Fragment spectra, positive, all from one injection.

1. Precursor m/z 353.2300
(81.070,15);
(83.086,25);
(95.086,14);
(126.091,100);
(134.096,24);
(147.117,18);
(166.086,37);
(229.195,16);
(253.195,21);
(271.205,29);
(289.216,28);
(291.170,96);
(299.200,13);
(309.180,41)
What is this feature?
Composition C20H33O5+; not identified further. This scan alone may not settle the call. Much of the strong signal is not assigned to this ion. tR 164 s.

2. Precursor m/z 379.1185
(89.060,13) "C4H9O2+";
(119.086,5) "C9H11+";
(133.086,7) "C6H13O3+";
(133.101,7) "C10H13+";
(145.101,5) "C11H13+";
(159.117,5) "C12H15+";
(180.102,20);
(215.180,100) "C16H23+";
(216.183,23);
(233.190,5);
(261.185,9);
(297.152,8);
(303.170,5);
(379.119,87) "precursor"
Best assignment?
Best ion formula, uncertain: C17H24NaO6S+. This scan alone may not settle the call. tR 165 s.

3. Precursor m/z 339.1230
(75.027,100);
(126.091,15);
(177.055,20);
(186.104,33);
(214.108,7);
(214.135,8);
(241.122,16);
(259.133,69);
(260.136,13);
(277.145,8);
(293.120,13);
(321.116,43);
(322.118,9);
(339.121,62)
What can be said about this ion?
Composition C20H19O5+; not identified further. This scan alone may not settle the call. tR 165 s.

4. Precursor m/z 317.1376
(107.049,76) "C7H7O+";
(133.065,100) "C9H9O+";
(145.065,21) "C10H9O+";
(161.060,16) "C10H9O2+";
(187.076,39) "C12H11O2+";
(253.195,21);
(256.191,23);
(263.106,28) "C18H15O2+ (loss of 3 H2O)";
(271.205,29);
(281.117,82) "C18H17O3+ (loss of 2 H2O)";
(282.120,19);
(299.125,29);
(299.200,19);
(300.195,26)
Which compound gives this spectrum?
Likely formula C18H20O5 ([M+H]+, ion C18H21O5+). tR 165 s.

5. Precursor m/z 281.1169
(107.049,70) "C7H7O+";
(108.053,5);
(125.096,7);
(133.065,26) "C9H9O+";
(134.068,3);
(145.065,12) "C10H9O+";
(161.060,14) "C10H9O2+";
(187.076,25) "C12H11O2+ (loss of C6H6O)";
(188.079,3);
(239.107,8) "C16H15O2+ (loss of C2H2O)";
(245.155,3);
(263.106,23) "C18H15O2+ (loss of H2O)";
(264.111,4);
(281.117,100) "precursor"
What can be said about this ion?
Composition C18H17O3+; not identified further. tR 166 s.
Structure candidates, most likely first: Enterolactone, O=C1OCC(Cc2cccc(O)c2)C1Cc1cccc(O)c1 as [M+H-H2O]+: 0.24 | O=CC(=Cc1ccc(O)cc1)CC=Cc1ccc(O)cc1 as [M+H]+: 0.09 | something else: 0.67

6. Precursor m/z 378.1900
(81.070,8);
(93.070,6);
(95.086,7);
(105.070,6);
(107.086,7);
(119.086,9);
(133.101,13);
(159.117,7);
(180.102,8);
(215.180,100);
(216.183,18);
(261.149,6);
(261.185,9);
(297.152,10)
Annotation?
Formula candidates: C20H28NO6+, score 0.73. If C20H28NO6+: main product ions: 261.185 C17H25O2+, 261.149 C16H21O3+, 215.180 C16H23+, 180.102 C10H14NO2+, 159.117 C12H15+, 133.101 C10H13+, 119.086 C9H11+, 107.086 C8H11+, 105.070 C8H9+, 95.086 C7H11+, 93.070 C7H9+, 81.070 C6H9+. tR 166 s.

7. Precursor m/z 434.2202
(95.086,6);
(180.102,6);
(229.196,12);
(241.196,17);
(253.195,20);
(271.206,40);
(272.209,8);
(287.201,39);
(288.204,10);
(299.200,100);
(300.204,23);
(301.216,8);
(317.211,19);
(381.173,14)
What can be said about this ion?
Small ions: 95.086 C7H11+. tR 166 s.

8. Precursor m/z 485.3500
(69.070,67) "C5H9+";
(97.065,24) "C6H9O+";
(107.086,23) "C8H11+";
(115.076,100) "C6H11O2+";
(159.117,34) "C12H15+";
(195.138,62) "C12H19O2+";
(213.148,64) "C12H21O3+";
(251.179,25) "C19H23+";
(253.195,39) "C19H25+";
(271.206,38);
(281.226,40);
(299.237,33);
(395.295,31) "C27H39O2+ (loss of H10O5)";
(413.305,38) "C27H41O3+ (loss of H8O4)"
What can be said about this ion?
Likely formula C27H48O7 ([M+H]+, ion C27H49O7+). tR 167 s.

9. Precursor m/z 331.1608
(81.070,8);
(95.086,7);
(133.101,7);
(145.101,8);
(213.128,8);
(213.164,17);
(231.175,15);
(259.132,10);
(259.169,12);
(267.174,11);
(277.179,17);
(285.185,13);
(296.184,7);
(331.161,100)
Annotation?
Small ions: 145.101 C11H13+, 133.101 C10H13+, 95.086 C7H11+, 81.070 C6H9+. tR 167 s.

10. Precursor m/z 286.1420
(56.965,7);
(81.070,8) "C6H9+";
(95.086,11) "C7H11+";
(107.049,23) "C7H7O+";
(119.086,8) "C9H11+";
(121.065,100) "C8H9O+";
(123.081,9) "C8H11O+";
(138.091,38) "C8H12NO+";
(145.102,8) "C11H13+";
(147.044,18) "C9H7O2+";
(159.117,8) "C12H15+";
(167.034,26);
(241.195,32);
(286.144,16) "precursor"
Annotation?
Tentatively 3-(4-hydroxyphenyl)-N-[2-(4-hydroxyphenyl)ethyl]propanamide, O=C(CCc1ccc(O)cc1)NCCc1ccc(O)cc1 (C17H19NO3, [M+H]+). tR 167 s.
Structure candidates for C17H19NO3 [M+H]+, most likely first: 3-(4-hydroxyphenyl)-N-[2-(4-hydroxyphenyl)ethyl]propanamide, O=C(CCc1ccc(O)cc1)NCCc1ccc(O)cc1: 0.68 | something else: 0.32

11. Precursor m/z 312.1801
(99.044,4);
(145.065,6) "C10H9O+";
(163.075,5) "C10H11O2+";
(186.104,4);
(199.112,16) "C14H15O+";
(213.128,10) "C15H17O+ (loss of CH9NO4)";
(241.122,15) "C16H17O2+ (loss of H9NO3)";
(247.133,22) "C15H19O3+ (loss of CH7NO2)";
(248.136,4);
(249.091,5);
(259.133,100) "C16H19O3+ (loss of 2 H2O + NH3)";
(260.136,18);
(277.143,81) "C16H21O4+ (loss of H2O + NH3)";
(278.147,15)
What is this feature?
Best ion formula, uncertain: C16H26NO5+. tR 167 s.

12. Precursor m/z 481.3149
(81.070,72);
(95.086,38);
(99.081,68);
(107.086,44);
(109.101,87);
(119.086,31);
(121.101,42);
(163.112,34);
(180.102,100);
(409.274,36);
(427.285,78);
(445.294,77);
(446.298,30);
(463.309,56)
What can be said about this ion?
Mass differences fit 2 H2O to 445.294, 3 H2O to 427.285. Small ions: 121.101 C9H13+, 119.086 C9H11+, 109.101 C8H13+, 107.086 C8H11+, 95.086 C7H11+, 81.070 C6H9+. tR 168 s.

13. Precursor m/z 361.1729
(81.070,3) "C6H9+";
(86.096,3) "C5H12N+";
(93.070,3) "C7H9+";
(95.086,4) "C7H11+";
(107.086,4) "C8H11+";
(109.101,3) "C8H13+";
(119.085,3) "C9H11+";
(126.091,3) "C7H12NO+";
(135.117,3) "C10H15+";
(145.101,3) "C11H13+";
(148.073,5) "C7H11NNaO+";
(204.063,54) "C9H11NNaO3+";
(205.067,6);
(361.173,100) "precursor"
What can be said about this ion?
Best ion formula, uncertain: C17H26N2NaO5+. This ion alone may not settle the call. tR 168 s.

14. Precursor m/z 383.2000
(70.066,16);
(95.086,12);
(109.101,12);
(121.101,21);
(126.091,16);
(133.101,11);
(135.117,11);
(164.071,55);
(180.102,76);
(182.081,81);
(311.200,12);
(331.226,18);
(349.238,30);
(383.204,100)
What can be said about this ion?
Formula candidates: C19H31N2O4S+, score 0.55. Top candidate: [M+H]+ of C19H30N2O4S. If C19H31N2O4S+: main product ions: 182.081 C9H12NO3+, 180.102 C10H14NO2+, 164.071 C9H10NO2+, 135.117 C10H15+, 133.101 C10H13+, 126.091 C7H12NO+, 121.101 C9H13+, 109.101 C8H13+, 95.086 C7H11+, 70.066 C4H8N+. tR 168 s.

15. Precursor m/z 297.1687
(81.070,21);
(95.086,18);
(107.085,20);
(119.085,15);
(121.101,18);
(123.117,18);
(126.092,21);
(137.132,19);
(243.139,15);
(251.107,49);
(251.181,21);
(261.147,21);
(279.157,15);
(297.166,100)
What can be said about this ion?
Mass differences fit H2O to 279.157, 2 H2O to 261.147, 3 H2O to 243.139. Small ions: 137.132 C10H17+, 123.117 C9H15+, 121.101 C9H13+, 119.085 C9H11+, 107.085 C8H11+, 95.086 C7H11+, 81.070 C6H9+. tR 169 s.

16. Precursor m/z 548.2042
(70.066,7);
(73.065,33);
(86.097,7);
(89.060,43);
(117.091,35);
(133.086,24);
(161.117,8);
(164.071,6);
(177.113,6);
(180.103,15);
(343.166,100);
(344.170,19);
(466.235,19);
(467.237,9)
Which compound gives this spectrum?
Small ions: 89.060 C4H9O2+, 86.097 C5H12N+, 70.066 C4H8N+. tR 169 s.

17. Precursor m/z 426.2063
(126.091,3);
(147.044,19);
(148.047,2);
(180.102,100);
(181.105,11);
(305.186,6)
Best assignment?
Formula candidates: C20H32N3O5S+, score 0.17. tR 170 s.

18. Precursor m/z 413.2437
(81.070,6) "C6H9+";
(107.049,13) "C7H7O+";
(109.101,9) "C8H13+";
(122.096,18) "C8H12N+";
(164.107,10) "C10H14NO+";
(182.118,100) "C10H16NO2+";
(183.121,11);
(247.181,24) "C15H23N2O+";
(289.191,7) "C17H25N2O2+";
(307.201,62) "C17H27N2O3+";
(308.204,14);
(377.285,8);
(395.295,12);
(413.245,9) "precursor"
Which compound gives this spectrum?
Best ion formula, uncertain: C24H33N2O4+. tR 170 s.

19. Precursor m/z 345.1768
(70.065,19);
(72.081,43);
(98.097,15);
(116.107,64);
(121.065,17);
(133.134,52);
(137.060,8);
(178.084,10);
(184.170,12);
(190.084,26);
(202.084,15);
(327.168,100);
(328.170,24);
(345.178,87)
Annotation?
Mass differences fit H2O to 327.168. Small ions: 133.134 C6H17N2O+, 98.097 C6H12N+, 72.081 C4H10N+, 70.065 C4H8N+. Formula candidates: C14H25N4O6+, score 0.43. tR 171 s.

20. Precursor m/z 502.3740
(81.070,14) "C6H9+";
(95.086,8) "C7H11+";
(109.101,23) "C8H13+";
(157.101,9) "C12H13+";
(159.117,10) "C12H15+";
(251.179,16) "C19H23+";
(269.189,10) "C19H25O+";
(377.284,56);
(378.288,18);
(395.295,100);
(396.298,35);
(413.306,76) "C27H41O3+ (loss of H11NO4)";
(414.309,21);
(431.316,23) "C27H43O4+ (loss of H9NO3)"
Annotation?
Composition C27H52NO7+; not identified further. tR 172 s.

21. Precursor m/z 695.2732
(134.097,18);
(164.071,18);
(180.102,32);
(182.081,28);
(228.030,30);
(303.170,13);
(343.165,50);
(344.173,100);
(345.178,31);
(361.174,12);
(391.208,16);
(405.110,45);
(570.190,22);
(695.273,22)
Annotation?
Small ions: 134.097 C9H12N+. tR 172 s.

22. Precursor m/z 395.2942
(81.070,31) "C6H9+";
(95.086,26) "C7H11+";
(105.070,19) "C8H9+";
(107.086,23) "C8H11+";
(109.101,39) "C8H13+";
(110.071,100);
(145.101,20) "C11H13+";
(156.077,53);
(157.102,25) "C12H13+";
(180.102,29);
(251.179,24) "C19H23+";
(350.244,84);
(377.284,48) "C27H37O+ (loss of H2O)";
(395.295,72) "precursor"
What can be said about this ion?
Composition C27H39O2+; not identified further. This scan alone may not settle the call. tR 173 s.

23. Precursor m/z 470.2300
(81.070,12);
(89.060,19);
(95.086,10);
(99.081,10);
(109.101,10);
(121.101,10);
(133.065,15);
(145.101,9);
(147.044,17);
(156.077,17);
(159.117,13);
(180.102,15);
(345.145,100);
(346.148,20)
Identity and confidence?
Small ions: 159.117 C12H15+, 145.101 C11H13+, 121.101 C9H13+, 109.101 C8H13+, 95.086 C7H11+, 89.060 C4H9O2+, 81.070 C6H9+. tR 174 s.

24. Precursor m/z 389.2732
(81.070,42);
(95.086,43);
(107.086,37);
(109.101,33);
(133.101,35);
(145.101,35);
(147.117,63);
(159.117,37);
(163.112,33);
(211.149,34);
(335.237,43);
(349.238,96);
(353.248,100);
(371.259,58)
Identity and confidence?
Small ions: 159.117 C12H15+, 147.117 C11H15+, 145.101 C11H13+, 133.101 C10H13+, 109.101 C8H13+, 107.086 C8H11+, 95.086 C7H11+, 81.070 C6H9+. tR 174 s.

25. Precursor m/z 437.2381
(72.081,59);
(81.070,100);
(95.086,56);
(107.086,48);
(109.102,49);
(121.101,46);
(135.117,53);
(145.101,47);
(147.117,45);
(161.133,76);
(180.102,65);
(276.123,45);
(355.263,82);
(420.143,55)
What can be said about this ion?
Small ions: 161.133 C12H17+, 147.117 C11H15+, 145.101 C11H13+, 135.117 C10H15+, 121.101 C9H13+, 109.102 C8H13+, 107.086 C8H11+, 95.086 C7H11+, 81.070 C6H9+, 72.081 C4H10N+. tR 174 s.

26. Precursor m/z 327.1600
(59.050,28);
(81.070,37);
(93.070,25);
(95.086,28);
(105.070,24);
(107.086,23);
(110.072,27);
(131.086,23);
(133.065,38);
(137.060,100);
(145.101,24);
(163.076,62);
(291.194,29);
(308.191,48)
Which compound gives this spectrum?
Small ions: 145.101 C11H13+, 131.086 C10H11+, 107.086 C8H11+, 105.070 C8H9+, 95.086 C7H11+, 93.070 C7H9+, 81.070 C6H9+, 59.050 C3H7O+. tR 174 s.

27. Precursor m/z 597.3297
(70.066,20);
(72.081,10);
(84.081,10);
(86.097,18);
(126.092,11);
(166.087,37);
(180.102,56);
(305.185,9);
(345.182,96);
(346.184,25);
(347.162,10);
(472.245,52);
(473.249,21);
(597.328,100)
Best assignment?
Small ions: 86.097 C5H12N+, 84.081 C5H10N+, 72.081 C4H10N+, 70.066 C4H8N+. tR 174 s.

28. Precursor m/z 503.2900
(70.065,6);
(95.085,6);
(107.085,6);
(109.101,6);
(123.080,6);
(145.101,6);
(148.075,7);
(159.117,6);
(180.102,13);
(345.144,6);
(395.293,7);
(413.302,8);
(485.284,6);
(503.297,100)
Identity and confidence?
Small ions: 159.117 C12H15+, 145.101 C11H13+, 109.101 C8H13+, 107.085 C8H11+, 95.085 C7H11+, 70.065 C4H8N+. tR 176 s.

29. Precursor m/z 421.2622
(71.086,16) "C5H11+";
(81.070,19) "C6H9+";
(93.070,17) "C7H9+";
(95.086,18) "C7H11+";
(107.086,24) "C8H11+";
(126.092,16) "C7H12NO+";
(145.101,18) "C11H13+";
(147.117,21) "C11H15+";
(159.117,16) "C12H15+";
(180.102,100) "C10H14NO2+";
(367.227,24) "C21H34ClNO2+•";
(385.239,26) "C24H34ClN2+ (loss of 2 H2O)";
(386.270,15);
(403.250,24) "C24H36ClN2O+ (loss of H2O)"
Best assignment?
[M+H]+ of C24H37ClN2O2, probably CN(CC#N)C1CCC2C3CCC4CC(OC(=O)CCl)CCC4(C)C3CCC21C. tR 176 s.
Structure candidates for C24H37ClN2O2 [M+H]+, most likely first: CN(CC#N)C1CCC2C3CCC4CC(OC(=O)CCl)CCC4(C)C3CCC21C: 0.70 | something else: 0.30

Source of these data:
Sample origin: Rattus norvegicus
Mass spectrometer: Q Exactive
Preparation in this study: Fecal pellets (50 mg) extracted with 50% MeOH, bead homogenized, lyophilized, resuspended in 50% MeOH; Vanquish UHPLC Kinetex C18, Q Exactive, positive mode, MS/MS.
This injection: material: feces
Dataset: ONR RatStudy
